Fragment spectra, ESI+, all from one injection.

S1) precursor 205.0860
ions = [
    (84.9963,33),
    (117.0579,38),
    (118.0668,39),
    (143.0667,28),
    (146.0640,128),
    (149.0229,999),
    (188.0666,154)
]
[M+H-H2O]+ of C12H14O4; a weak lead is Monobutyl phthalate, CCCCOC(=O)c1ccccc1C(=O)O or something close to it. Confidence 0.62. It comes off at 6.5 min.
Possible structures for C12H14O4 [M+H-H2O]+ (probability): Monobutyl phthalate, CCCCOC(=O)c1ccccc1C(=O)O 35%; other 65%
Peak assignments: 149.0229 C8H5O3+ (loss of C4H8)

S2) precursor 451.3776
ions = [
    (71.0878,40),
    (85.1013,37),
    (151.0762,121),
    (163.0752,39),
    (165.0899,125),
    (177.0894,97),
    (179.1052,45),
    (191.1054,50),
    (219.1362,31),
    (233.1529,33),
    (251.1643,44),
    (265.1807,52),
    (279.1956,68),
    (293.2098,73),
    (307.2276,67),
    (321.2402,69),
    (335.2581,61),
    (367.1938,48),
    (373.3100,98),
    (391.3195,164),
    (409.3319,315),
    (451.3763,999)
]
Mass differences fit C3H6 to 409.3319. Low-mass fragments fit 151.0762 C9H11O2+, 85.1013 C6H13+. It comes off at 5.5 min.

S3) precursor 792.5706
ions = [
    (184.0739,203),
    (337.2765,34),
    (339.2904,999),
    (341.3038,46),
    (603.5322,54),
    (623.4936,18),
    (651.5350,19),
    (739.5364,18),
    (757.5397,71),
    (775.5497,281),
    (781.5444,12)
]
The ion is C42H83NO10P+. Likely class: Glycerophospholipids. A better scan would help confirm this. Confidence 0.92. It comes off at 5.6 min.
Peak assignments: 775.5497 C42H80O10P+ (loss of NH3); 757.5397 C42H78O9P+ (loss of H2O + NH3); 603.5322 C39H71O4+; 341.3038 C21H41O3+; 339.2904 C21H39O3+; 184.0739 C5H15NO4P+

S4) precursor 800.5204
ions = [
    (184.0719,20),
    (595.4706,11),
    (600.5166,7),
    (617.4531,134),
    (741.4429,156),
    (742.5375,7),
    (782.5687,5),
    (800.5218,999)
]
A weak lead: PC 36:6, C44H76NO8P, [M+Na]+. Confidence 0.60. It comes off at 5.5 min.
Peak assignments: 800.5218 C44H76NNaO8P+ precursor; 741.4429 C41H67NaO8P+ (loss of C3H9N); 184.0719 C9H12O4+•

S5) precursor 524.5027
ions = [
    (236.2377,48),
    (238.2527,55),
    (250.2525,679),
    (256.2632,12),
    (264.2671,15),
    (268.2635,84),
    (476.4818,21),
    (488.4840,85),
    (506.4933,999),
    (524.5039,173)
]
A weak lead: Cer 33:1;O2, C33H65NO3, [M+H]+. Confidence 0.52. It comes off at 6.5 min.
Peak assignments: 524.5039 C33H66NO3+ precursor; 506.4933 C33H64NO2+ (loss of H2O); 488.4840 C33H62NO+ (loss of 2 H2O); 268.2635 C17H34NO+; 250.2525 C17H32N+; 238.2527 C16H32N+; 236.2377 C16H30N+

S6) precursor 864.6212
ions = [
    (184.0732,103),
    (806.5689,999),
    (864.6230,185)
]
Best ion formula, uncertain: C46H88NO13+. What was isolated is the M+2 isotope of that ion. It comes off at 5.9 min.

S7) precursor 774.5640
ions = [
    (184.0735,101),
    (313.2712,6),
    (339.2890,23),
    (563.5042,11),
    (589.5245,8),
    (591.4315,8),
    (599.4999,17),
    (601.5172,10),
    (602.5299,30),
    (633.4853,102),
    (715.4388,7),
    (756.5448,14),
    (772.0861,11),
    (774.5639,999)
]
Likely the lipid PC 34:2;O (C42H80NO9P, [M+H]+). Confidence 0.73. It comes off at 5.6 min.
Peak assignments: 774.5639 C42H81NO9P+ precursor; 633.4853 C35H70O7P+; 602.5299 C35H73NO4P+; 601.5172 C39H69O4+; 599.4999 C39H67O4+; 563.5042 C36H67O4+; 339.2890 C21H39O3+; 184.0735 C5H15NO4P+

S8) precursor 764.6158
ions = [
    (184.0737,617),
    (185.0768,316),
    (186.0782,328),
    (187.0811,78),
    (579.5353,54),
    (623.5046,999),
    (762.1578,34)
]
A weak lead: PC O-34:0;O, C42H86NO8P, [M+H]+. Confidence 0.59. It comes off at 6.7 min.
Peak assignments: 623.5046 C34H72O7P+; 579.5353 C37H71O4+; 184.0737 C5H15NO4P+

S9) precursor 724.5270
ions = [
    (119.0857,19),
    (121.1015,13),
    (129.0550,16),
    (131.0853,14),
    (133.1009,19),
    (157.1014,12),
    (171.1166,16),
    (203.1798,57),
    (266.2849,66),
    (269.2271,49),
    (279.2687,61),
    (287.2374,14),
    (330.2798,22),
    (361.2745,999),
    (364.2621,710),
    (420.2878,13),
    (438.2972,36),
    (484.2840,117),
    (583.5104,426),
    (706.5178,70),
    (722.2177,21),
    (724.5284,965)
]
A weak lead: PE O-36:5, C41H74NO7P, [M+H]+. Confidence 0.59. It comes off at 6.6 min.
Peak assignments: 724.5284 C41H75NO7P+ precursor; 706.5178 C41H73NO6P+ (loss of H2O); 583.5104 C39H67O3+; 484.2840 C25H43NO6P+; 361.2745 C23H37O3+; 279.2687 C19H35O+; 269.2271 C20H29+; 266.2849 C18H36N+; 203.1798 C15H23+

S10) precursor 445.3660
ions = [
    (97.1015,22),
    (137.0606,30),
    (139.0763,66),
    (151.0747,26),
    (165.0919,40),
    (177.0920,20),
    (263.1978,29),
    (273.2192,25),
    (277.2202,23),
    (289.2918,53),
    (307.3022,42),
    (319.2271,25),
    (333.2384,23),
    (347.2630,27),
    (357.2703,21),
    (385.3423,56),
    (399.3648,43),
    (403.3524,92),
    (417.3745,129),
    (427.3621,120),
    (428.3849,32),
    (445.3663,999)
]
The ion is C29H49O3+. A better scan would help confirm this. It comes off at 6.6 min.

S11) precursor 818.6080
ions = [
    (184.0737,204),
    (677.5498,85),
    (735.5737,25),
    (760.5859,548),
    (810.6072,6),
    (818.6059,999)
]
Best ion formula, uncertain: C48H85NO7P+. It comes off at 6.6 min.

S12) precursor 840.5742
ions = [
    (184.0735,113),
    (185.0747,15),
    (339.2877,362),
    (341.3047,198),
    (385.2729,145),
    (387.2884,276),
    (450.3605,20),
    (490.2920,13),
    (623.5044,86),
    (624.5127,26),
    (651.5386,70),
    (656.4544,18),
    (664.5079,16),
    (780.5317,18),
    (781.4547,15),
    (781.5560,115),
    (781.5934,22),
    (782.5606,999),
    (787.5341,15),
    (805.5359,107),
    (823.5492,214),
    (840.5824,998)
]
Mass differences fit NH3 to 823.5492, H2O + NH3 to 805.5359. It comes off at 5.5 min.

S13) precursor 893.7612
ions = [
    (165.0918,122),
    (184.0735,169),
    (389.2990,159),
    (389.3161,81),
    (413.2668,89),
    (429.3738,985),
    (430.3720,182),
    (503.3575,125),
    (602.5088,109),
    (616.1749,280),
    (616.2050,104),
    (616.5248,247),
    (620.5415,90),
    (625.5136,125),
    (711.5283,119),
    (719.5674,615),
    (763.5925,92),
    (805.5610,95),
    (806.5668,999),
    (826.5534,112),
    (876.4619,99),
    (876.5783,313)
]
Best ion formula, uncertain: C58H101O6+. Another ion of the same compound would help confirm this. It comes off at 5.5 min.

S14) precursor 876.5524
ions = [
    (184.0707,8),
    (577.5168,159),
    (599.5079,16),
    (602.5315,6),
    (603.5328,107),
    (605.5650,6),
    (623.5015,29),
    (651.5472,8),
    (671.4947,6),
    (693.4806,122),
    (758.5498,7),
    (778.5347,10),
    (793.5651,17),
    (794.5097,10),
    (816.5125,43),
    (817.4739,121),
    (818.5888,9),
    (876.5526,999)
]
Ion C50H80NNaO8P+, likely [M+Na]+ of C50H80NO8P; structure open. A better scan would help confirm this. Confidence 0.84. It comes off at 5.7 min.
Peak assignments: 876.5526 C50H80NNaO8P+ precursor; 817.4739 C47H71NaO8P+ (loss of C3H9N); 599.5079 C42H65NO+•

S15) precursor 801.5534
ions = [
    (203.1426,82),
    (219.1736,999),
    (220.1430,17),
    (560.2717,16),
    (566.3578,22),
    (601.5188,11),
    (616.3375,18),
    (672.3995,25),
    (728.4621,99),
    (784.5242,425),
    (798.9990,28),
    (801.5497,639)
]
[M+NH4]+ of C48H69N3O6; best candidate, uncertain: Irganox 3114, CC(C)(C)c1cc(Cn2c(=O)n(Cc3cc(C(C)(C)C)c(O)c(C(C)(C)C)c3)c(=O)n(Cc3cc(C(C)(C)C)c(O)c(C(C)(C)C)c3)c2=O)cc(C(C)(C)C)c1O. Confidence 0.66. It comes off at 5.6 min.
Possible structures for C48H69N3O6 [M+NH4]+ (probability): Irganox 3114, CC(C)(C)c1cc(Cn2c(=O)n(Cc3cc(C(C)(C)C)c(O)c(C(C)(C)C)c3)c(=O)n(Cc3cc(C(C)(C)C)c(O)c(C(C)(C)C)c3)c2=O)cc(C(C)(C)C)c1O 66%; other 34%
Peak assignments: 801.5497 C48H73N4O6+ precursor; 784.5242 C48H70N3O6+ (loss of NH3); 728.4621 C44H62N3O6+ (loss of C4H11N); 219.1736 C15H23O+; 203.1426 C14H19O+

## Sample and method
Species: Mus musculus
Material: liver
Method: QTOF positive mode
Medium: high fat diet for 10 weeks
Genotype: wild type
Study: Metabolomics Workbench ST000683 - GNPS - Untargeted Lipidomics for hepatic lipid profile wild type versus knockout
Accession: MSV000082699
